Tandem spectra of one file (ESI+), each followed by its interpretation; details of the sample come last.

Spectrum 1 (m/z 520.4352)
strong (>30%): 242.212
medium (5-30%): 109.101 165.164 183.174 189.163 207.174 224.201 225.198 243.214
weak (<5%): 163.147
Tentative formulas, best first: C32H58NO4+, score 0.68. Under C32H58NO4+: peaks explained: 242.212 C14H28NO2+, 224.201 C14H26NO+, 207.174 C14H23O+, 189.163 C14H21+, 183.174 C12H23O+, 165.164 C12H21+, 109.101 C8H13+. Observed at 9.8 min.

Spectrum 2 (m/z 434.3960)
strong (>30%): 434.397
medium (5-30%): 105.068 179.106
Ion formula C26H53NNaO2+; adduct and structure open. This ion alone may not settle the call. Observed at 9.9 min.

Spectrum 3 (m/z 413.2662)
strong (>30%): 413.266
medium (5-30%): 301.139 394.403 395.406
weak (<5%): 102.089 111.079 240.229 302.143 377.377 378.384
Ion formula probably C24H38NaO4+. Observed at 10.0 min.

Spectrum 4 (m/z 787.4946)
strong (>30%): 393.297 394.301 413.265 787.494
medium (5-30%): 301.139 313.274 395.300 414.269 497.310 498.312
Not annotated. Observed at 10.0 min.

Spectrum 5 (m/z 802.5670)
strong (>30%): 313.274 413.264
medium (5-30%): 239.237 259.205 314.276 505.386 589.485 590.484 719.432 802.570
Unassigned. Observed at 10.1 min.

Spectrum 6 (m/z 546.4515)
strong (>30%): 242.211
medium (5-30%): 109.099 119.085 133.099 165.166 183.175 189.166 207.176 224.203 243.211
Low-mass fragments fit 119.085 C9H11+. Observed at 10.1 min.

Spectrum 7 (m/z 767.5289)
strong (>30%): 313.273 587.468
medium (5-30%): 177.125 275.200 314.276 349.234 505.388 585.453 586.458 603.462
Ion formula probably C43H75O11+. Confidence 0.61. Observed at 10.1 min.
Annotated peaks: 603.462 C37H63O6+ | 587.468 C37H63O5+ | 586.458 C37H62O5+• | 585.453 C37H61O5+ | 505.388 C31H53O5+ | 313.273 C19H37O3+ | 275.200 C18H27O2+

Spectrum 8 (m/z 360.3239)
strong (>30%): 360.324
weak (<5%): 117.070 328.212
Ion formula C22H43NNaO+; adduct and structure open. This ion alone may not settle the call. Observed at 10.1 min.

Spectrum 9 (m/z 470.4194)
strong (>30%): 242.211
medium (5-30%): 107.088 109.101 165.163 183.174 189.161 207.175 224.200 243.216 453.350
C28H56NO4+; most likely C28H55NO4 as [M+H]+. No structure assigned. Confidence 0.70. Observed at 10.1 min.
Annotated peaks: 242.211 C14H28NO2+ | 224.200 C14H26NO+ | 207.175 C14H23O+ | 183.174 C12H23O+ | 165.163 C12H21+ | 109.101 C8H13+

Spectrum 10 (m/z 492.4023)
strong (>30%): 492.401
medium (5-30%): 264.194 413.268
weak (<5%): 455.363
Ion formula probably C28H55NNaO4+. Confidence 0.52. Observed at 10.2 min.
Possible structures for C28H55NO4 [M+Na]+ (probability): didodecyl (2S)-2-aminobutanedioate, CCCCCCCCCCCCOC(=O)CC(N)C(=O)OCCCCCCCCCCCC 0.15 | not listed 0.85

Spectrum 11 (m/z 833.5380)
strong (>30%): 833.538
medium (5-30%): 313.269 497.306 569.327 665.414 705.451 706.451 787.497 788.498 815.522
Neutral losses: C2H6O to 787.497. Observed at 10.2 min.

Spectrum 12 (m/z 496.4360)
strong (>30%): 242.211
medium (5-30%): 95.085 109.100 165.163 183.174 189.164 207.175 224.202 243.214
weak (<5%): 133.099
Tentative formulas, best first: C30H58NO4+, score 0.79. Under C30H58NO4+: main product ions: 242.211 C14H28NO2+, 224.202 C14H26NO+, 207.175 C14H23O+, 189.164 C14H21+, 183.174 C12H23O+, 165.163 C12H21+, 95.085 C7H11+. Observed at 10.3 min.

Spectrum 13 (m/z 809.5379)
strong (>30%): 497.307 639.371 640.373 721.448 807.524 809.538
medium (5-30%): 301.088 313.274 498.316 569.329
No confident match or formula. Observed at 10.3 min.

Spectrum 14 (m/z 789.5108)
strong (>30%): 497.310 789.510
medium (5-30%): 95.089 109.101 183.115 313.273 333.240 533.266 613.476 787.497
Neutral losses: C6H8O6 to 613.476. Low-mass fragments fit 109.101 C8H13+. Observed at 10.3 min.

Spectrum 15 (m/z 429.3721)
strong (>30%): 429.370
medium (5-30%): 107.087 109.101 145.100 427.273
Ion formula C29H49O2+; adduct and structure open. A better scan would help confirm this. Observed at 10.4 min.

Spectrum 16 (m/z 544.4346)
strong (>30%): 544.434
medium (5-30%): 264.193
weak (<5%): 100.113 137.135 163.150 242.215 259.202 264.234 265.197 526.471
Ion formula probably C32H59NNaO4+. This ion alone may not settle the call. Confidence 0.71. Observed at 10.4 min.
Annotated peaks: 544.434 precursor | 264.193 C14H27NNaO2+ | 259.202 C16H28NaO+ | 100.113 C6H14N+

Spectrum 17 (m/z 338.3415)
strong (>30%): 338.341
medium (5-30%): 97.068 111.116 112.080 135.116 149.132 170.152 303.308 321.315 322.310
C22H44NO+; most likely C22H43NO as [M+H]+. No structure assigned. Confidence 0.84. Observed at 10.5 min.
Annotated peaks: 338.341 precursor | 322.310 C21H40NO+ (CH4 lost) | 321.315 C22H41O+ (NH3 lost) | 149.132 C11H17+ | 135.116 C10H15+

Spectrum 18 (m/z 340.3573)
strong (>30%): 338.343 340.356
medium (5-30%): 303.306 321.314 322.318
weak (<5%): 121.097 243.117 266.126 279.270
Ion formula C22H46NO+; adduct and structure open. A better scan would help confirm this. Observed at 10.5 min.

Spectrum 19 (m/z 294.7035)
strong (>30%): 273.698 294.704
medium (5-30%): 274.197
Reads as inorganic or metal-containing ion. Confidence 0.80. Observed at 10.6 min.

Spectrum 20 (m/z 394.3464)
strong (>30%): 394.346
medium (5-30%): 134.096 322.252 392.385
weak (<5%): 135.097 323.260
Likely DODPA, CC(C)(C)CC(C)(C)c1ccc(Nc2ccc(C(C)(C)CC(C)(C)C)cc2)cc1 (C28H43N, [M+H]+). Likely class: Benzene and substituted derivatives. Confidence 0.83. Observed at 11.0 min.
Possible structures for C28H43N [M+H]+ (probability): DODPA, CC(C)(C)CC(C)(C)c1ccc(Nc2ccc(C(C)(C)CC(C)(C)C)cc2)cc1 0.83 | CCC(C)CC(C)(C)c1ccc(Nc2ccc(C(C)(C)CC(C)(C)C)cc2)cc1 0.07 | not listed 0.10
Annotated peaks: 394.346 precursor | 323.260 C23H33N+• | 322.252 C23H32N+ (*C(C)(C)c1ccc(Nc2ccc(C(C)(C)CC(C)(C)C)cc2)cc1) | 134.096 C9H12N+

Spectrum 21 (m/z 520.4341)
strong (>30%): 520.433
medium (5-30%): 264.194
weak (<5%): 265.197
Ion formula probably C30H59NNaO4+. A better scan would help confirm this. Confidence 0.73. Observed at 11.0 min.
Annotated peaks: 520.433 precursor | 264.194 C14H27NNaO2+

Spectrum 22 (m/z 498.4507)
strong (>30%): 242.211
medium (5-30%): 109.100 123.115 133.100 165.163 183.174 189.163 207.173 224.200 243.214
Ion formula probably C30H60NO4+. This ion alone may not settle the call. Confidence 0.60. Observed at 11.0 min.
Annotated peaks: 242.211 C14H28NO2+ | 224.200 C14H26NO+ | 189.163 C14H21+ | 183.174 C12H23O+ | 165.163 C12H21+ | 133.100 C10H13+ | 109.100 C8H13+

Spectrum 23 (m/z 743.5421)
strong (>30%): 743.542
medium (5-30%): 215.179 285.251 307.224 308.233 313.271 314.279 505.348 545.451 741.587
Ion formula probably C43H76NaO8+. This ion alone may not settle the call. Observed at 11.1 min.

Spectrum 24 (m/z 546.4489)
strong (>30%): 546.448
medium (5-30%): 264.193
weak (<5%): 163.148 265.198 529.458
A weak lead: Cer 32:2;O3, C32H61NO4, [M+Na]+. This ion alone may not settle the call. Confidence 0.51. Observed at 11.1 min.
Annotated peaks: 546.448 precursor | 264.193 C14H27NNaO2+ | 163.148 C12H19+

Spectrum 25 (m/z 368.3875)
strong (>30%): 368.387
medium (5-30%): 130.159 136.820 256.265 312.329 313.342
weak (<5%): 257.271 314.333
Ion formula C24H50NO+; adduct and structure open. A better scan would help confirm this. Observed at 11.4 min.

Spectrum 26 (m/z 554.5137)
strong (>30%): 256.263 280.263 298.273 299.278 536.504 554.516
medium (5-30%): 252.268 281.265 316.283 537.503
A weak lead: Cer 34:1;O3, C34H67NO4, [M+H]+. Confidence 0.58. Observed at 11.8 min.
Annotated peaks: 554.516 precursor | 536.504 C34H66NO3+ (H2O lost) | 316.283 C18H38NO3+ | 298.273 C18H36NO2+ | 280.263 C18H34NO+ | 256.263 C16H34NO+ | 252.268 C17H34N+

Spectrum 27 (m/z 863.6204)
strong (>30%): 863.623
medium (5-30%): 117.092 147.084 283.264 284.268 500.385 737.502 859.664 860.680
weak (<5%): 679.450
Ion formula C48H88NaO11+; adduct and structure open. This ion alone may not settle the call. Observed at 12.1 min.

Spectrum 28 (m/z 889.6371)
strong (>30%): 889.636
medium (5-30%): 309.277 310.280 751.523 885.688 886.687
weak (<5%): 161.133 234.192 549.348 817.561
Ion formula probably C50H90NaO11+. This ion alone may not settle the call. Observed at 12.1 min.

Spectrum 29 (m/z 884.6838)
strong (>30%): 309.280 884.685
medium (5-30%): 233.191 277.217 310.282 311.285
C50H94NO11+; most likely C50H90O11 as [M+NH4]+. No structure assigned. Confidence 0.80. Observed at 12.2 min.
Possible structures for C50H90O11 [M+NH4]+ (probability): CCCCCCCCC=CCCCCCCCC(=O)OCCOCCOCCOCCOCCOCCOCCOCCOCCOc1ccc(CCCCCCCC)cc1 (in silico) 0.20 | not listed 0.80
Annotated peaks: 884.685 precursor | 309.280 C20H37O2+ | 277.217 C18H29O2+ | 233.191 C16H25O+

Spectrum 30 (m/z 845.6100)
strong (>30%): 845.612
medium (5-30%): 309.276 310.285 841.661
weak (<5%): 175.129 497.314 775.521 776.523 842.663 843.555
Ion formula probably C48H86NaO10+. This ion alone may not settle the call. Observed at 12.2 min.

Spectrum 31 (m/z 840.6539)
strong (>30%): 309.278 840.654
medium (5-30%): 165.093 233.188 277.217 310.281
C48H90NO10+; most likely C48H86O10 as [M+NH4]+. No structure assigned. Confidence 0.75. Observed at 12.2 min.
Possible structures for C48H86O10 [M+NH4]+ (probability): CCCCCCCCC=CCCCCCCCC(=O)OCCOCCOCCOCCOCCOCCOCCOCCOc1ccc(CCCCCCCC)cc1 (in silico) 0.22 | not listed 0.78
Annotated peaks: 840.654 precursor | 309.278 C20H37O2+ | 277.217 C18H29O2+

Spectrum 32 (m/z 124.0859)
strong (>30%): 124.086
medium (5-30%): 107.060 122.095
C6H10N3+; most likely C6H9N3 as [M+H]+. No structure assigned. Confidence 0.86. Observed at 12.5 min.
Possible structures for C6H9N3 [M+H]+ (probability): benzene-1,3,5-triamine, Nc1cc(N)cc(N)c1 0.22 | benzene-1,2,4-triamine, Nc1ccc(N)c(N)c1 0.05 | 2-amino-4,6-dimethylpyrimidine, Cc1cc(C)nc(N)n1 0.05 | not listed 0.68
Annotated peaks: 124.086 precursor | 107.060 C6H7N2+ (NH3 lost)

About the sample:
Organism or sample type: Cyanobacteria
MS platform: maXis
Dataset: Cyanobacteria Plate 32 33 34
Accession: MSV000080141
